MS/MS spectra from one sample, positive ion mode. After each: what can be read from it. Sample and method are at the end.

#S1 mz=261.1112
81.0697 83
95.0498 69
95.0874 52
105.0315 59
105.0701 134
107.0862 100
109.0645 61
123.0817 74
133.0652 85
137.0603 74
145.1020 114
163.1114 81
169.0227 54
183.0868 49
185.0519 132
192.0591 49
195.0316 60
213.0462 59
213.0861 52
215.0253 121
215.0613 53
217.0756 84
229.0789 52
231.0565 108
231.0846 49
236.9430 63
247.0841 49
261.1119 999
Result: Best ion formula, uncertain: C15H17O4+. A better scan would help confirm this. Observed at 328 s.

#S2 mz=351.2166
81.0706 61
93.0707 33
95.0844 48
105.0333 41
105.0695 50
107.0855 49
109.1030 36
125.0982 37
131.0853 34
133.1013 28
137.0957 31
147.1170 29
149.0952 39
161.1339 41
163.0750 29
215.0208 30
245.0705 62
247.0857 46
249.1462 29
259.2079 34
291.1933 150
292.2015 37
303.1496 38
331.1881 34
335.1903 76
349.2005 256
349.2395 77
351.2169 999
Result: Ion formula C20H31O5+; adduct and structure open. A better scan would help confirm this. Observed at 329 s.
Fragment ions: 351.2169: C20H31O5+ (precursor); 291.1933: C18H27O3+ (C2H4O2 lost); 259.2079: C18H27O+ (C2H4O4 lost); 249.1462: C15H21O3+ (C5H10O2 lost); 163.0750: C10H11O2+ (C10H20O3 lost); 161.1339: C12H17+ (C8H14O5 lost); 149.0952: C10H13O+; 147.1170: C11H15+; 137.0957: C9H13O+; 133.1013: C10H13+; 131.0853: C10H11+; 109.1030: C8H13+; 107.0855: C8H11+; 105.0695: C8H9+; 105.0333: C7H5O+; 95.0844: C7H11+; 93.0707: C7H9+; 81.0706: C6H9+

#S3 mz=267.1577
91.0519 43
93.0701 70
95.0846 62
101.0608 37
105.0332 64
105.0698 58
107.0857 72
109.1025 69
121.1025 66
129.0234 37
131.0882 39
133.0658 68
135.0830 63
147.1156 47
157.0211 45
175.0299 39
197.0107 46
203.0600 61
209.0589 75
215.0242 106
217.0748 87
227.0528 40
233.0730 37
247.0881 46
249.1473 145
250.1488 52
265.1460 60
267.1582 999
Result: Ion formula C15H23O4+; adduct and structure open. A better scan would help confirm this. Observed at 330 s.

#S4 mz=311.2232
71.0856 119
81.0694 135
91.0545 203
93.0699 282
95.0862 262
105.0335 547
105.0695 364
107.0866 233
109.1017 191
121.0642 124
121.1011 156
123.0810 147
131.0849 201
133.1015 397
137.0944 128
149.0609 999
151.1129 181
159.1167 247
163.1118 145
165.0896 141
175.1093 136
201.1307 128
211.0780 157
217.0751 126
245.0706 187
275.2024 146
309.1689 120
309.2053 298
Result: Best ion formula, uncertain: C18H31O4+. Observed at 330 s.
Fragment ions: 275.2024: C18H27O2+ (2 H2O lost); 165.0896: C10H13O2+ (C8H18O2 lost); 163.1118: C11H15O+ (C7H16O3 lost); 159.1167: C12H15+ (C6H16O4 lost); 151.1129: C10H15O+ (C8H16O3 lost); 149.0609: C9H9O2+ (C9H22O2 lost); 137.0944: C9H13O+ (C9H18O3 lost); 133.1015: C10H13+ (C8H18O4 lost); 131.0849: C10H11+ (C8H20O4 lost); 123.0810: C8H11O+ (C10H20O3 lost); 121.1011: C9H13+ (C9H18O4 lost); 121.0642: C8H9O+ (C10H22O3 lost); 109.1017: C8H13+; 107.0866: C8H11+; 105.0695: C8H9+; 105.0335: C7H5O+; 95.0862: C7H11+; 93.0699: C7H9+; 91.0545: C7H7+; 81.0694: C6H9+; 71.0856: C5H11+

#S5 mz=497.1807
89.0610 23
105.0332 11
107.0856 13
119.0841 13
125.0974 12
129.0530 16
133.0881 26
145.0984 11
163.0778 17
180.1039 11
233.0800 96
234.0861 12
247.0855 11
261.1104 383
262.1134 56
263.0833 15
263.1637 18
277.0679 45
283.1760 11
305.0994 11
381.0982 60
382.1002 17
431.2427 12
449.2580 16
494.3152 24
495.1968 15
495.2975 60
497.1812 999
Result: C25H30NaO9+; most likely C25H30O9 as [M+Na]+. No structure assigned. Likely class: Benzene and substituted derivatives. A better scan would help confirm this. Observed at 333 s.
Fragment ions: 497.1812: C25H30NaO9+ (precursor); 381.0982: C19H18NaO7+ (C6H12O2 lost); 89.0610: C4H9O2+

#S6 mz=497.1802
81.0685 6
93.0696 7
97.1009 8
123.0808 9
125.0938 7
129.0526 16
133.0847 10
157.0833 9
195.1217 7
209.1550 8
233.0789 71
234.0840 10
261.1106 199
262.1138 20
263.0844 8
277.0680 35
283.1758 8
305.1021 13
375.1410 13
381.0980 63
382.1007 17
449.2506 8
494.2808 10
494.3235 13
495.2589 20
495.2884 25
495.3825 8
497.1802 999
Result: C25H30NaO9+; most likely C25H30O9 as [M+Na]+. No structure assigned. Likely class: Benzene and substituted derivatives. A better scan would help confirm this. Observed at 334 s.
Fragment ions: 497.1802: C25H30NaO9+ (precursor); 381.0980: C19H18NaO7+ (C6H12O2 lost); 157.0833: C6H14NaO3+; 133.0847: C6H13O3+; 129.0526: C4H10NaO3+; 123.0808: C8H11O+

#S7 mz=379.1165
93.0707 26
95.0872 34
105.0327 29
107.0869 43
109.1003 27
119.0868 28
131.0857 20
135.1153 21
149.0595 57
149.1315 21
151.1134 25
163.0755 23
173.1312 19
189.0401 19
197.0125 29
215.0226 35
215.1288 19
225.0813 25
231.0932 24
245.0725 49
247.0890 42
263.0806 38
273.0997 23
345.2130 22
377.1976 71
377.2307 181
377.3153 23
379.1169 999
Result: Fragments with one fitting formula: 107.0869 C8H11+, 95.0872 C7H11+, 93.0707 C7H9+. No confident formula. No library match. Observed at 335 s.

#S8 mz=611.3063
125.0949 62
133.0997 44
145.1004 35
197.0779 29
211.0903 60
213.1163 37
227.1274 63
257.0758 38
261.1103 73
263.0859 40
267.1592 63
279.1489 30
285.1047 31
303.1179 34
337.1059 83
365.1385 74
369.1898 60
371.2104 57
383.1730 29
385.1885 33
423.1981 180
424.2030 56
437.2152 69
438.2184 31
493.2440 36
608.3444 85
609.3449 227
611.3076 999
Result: Ion formula C29H48NaO12+; adduct and structure open. Likely class: Glycerolipids. A better scan would help confirm this. Observed at 338 s.
Fragment ions: 611.3076: C29H48NaO12+ (precursor); 385.1885: C19H29O8+; 383.1730: C19H27O8+; 371.2104: C19H31O7+; 365.1385: C13H26NaO10+; 257.0758: C13H14NaO4+; 197.0779: C8H14NaO4+

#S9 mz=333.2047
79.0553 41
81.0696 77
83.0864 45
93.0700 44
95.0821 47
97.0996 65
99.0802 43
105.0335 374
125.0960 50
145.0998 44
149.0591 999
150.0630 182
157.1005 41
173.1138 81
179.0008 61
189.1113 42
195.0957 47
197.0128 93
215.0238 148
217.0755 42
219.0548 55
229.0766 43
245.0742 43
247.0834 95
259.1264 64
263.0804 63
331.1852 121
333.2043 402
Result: Best ion formula, uncertain: C20H29O4+. A better scan would help confirm this. Observed at 340 s.
Fragment ions: 333.2043: C20H29O4+ (precursor); 189.1113: C9H17O4+ (C11H12 lost); 157.1005: C12H13+ (C8H16O4 lost); 149.0591: C9H9O2+ (C11H20O2 lost); 145.0998: C11H13+ (C9H16O4 lost); 125.0960: C8H13O+; 105.0335: C7H5O+; 99.0802: C6H11O+; 97.0996: C7H13+; 93.0700: C7H9+; 83.0864: C6H11+; 81.0696: C6H9+; 79.0553: C6H7+

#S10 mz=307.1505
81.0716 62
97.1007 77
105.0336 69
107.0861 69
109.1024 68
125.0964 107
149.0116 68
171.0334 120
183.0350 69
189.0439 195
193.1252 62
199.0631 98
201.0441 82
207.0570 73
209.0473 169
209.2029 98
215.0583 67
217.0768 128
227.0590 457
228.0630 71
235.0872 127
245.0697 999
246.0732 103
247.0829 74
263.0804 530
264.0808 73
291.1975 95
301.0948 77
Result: Fragments with one fitting formula: 109.1024 C8H13+, 97.1007 C7H13+, 81.0716 C6H9+. No confident formula. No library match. Observed at 341 s.

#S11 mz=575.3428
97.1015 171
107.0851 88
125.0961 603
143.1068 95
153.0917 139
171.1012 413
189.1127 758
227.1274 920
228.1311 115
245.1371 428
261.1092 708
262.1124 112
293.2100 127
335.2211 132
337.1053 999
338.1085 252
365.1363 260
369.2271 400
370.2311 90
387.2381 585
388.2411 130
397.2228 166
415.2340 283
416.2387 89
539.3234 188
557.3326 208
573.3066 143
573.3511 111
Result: Best ion formula, uncertain: C29H51O11+. Observed at 343 s.
Fragment ions: 557.3326: C29H49O10+ (H2O lost); 539.3234: C29H47O9+ (2 H2O lost); 415.2340: C21H35O8+ (C8H16O3 lost); 397.2228: C21H33O7+ (C8H18O4 lost); 387.2381: C20H35O7+ (C9H16O4 lost); 369.2271: C20H33O6+; 335.2211: C20H31O4+; 293.2100: C18H29O3+; 245.1371: C12H21O5+; 227.1274: C12H19O4+; 189.1127: C9H17O4+; 171.1012: C9H15O3+; 153.0917: C9H13O2+; 143.1068: C8H15O2+; 125.0961: C8H13O+; 107.0851: C8H11+; 97.1015: C7H13+

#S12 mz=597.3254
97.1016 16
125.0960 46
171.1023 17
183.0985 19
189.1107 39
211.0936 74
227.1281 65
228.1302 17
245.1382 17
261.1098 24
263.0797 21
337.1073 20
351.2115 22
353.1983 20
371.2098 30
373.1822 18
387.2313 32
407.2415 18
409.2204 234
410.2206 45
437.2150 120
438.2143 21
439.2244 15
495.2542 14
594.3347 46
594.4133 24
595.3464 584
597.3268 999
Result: Ion formula C29H50NaO11+; adduct and structure open. Observed at 343 s.

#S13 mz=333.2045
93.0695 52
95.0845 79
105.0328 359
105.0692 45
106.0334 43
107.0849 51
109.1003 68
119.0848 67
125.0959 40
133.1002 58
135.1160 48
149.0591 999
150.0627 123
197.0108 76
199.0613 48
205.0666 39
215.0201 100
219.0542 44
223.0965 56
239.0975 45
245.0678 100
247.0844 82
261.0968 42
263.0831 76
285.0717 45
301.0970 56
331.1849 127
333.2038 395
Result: Best ion formula, uncertain: C20H29O4+. A better scan would help confirm this. Observed at 343 s.
Fragment ions: 333.2038: C20H29O4+ (precursor); 223.0965: C12H15O4+ (C8H14 lost); 149.0591: C9H9O2+ (C11H20O2 lost); 135.1160: C10H15+ (C10H14O4 lost); 133.1002: C10H13+; 125.0959: C8H13O+; 119.0848: C9H11+; 109.1003: C8H13+; 107.0849: C8H11+; 105.0692: C8H9+; 105.0328: C7H5O+; 95.0845: C7H11+; 93.0695: C7H9+

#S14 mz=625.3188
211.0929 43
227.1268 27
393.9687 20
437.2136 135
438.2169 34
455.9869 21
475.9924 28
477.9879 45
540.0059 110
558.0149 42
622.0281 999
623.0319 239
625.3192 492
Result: Best ion formula, uncertain: C30H50NaO12+. A better scan would help confirm this. Some main peaks are unassigned, so the spectrum may be mixed. Observed at 347 s.

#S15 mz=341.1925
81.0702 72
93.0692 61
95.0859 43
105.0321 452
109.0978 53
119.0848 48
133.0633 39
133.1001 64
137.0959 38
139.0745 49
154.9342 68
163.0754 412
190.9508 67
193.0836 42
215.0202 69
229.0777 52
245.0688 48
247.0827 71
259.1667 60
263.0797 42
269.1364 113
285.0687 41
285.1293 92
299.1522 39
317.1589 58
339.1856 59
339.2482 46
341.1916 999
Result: Neutral losses: C4H8 to 285.1293. Ranked ion formulas (unconfirmed): C13H29N2O8+, score 0.08. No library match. Observed at 353 s.

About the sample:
Species: Homo sapiens
Acquired on: impact
Study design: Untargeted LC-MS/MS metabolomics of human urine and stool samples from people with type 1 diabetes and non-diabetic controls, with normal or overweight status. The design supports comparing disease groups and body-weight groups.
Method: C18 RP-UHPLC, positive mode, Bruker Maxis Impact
Material: Stool
Data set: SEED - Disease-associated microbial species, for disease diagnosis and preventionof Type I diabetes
